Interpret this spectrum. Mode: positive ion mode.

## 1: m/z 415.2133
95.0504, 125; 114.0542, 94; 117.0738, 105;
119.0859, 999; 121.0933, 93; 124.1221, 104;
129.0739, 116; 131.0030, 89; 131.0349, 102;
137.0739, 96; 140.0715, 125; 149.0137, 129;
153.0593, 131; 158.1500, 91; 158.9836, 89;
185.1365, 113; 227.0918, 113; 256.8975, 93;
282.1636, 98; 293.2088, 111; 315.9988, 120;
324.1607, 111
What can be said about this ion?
Small ions: 140.0715 C7H10NO2+, 119.0859 C9H11+. No formula scored well. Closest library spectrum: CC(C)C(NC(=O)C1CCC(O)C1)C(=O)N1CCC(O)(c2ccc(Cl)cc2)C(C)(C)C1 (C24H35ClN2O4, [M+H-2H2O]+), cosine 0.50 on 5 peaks; too weak to name it. RT = 296 s

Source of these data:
Source: Pseudomonas aeruginosa
Mass spectrometer: maXis
Sample: strain: PACF08; treatment: no bicarbonate (control)
Dataset: Bicarbonate and Pseudomonas 3D
Keywords: 3D Microbial culture
Repository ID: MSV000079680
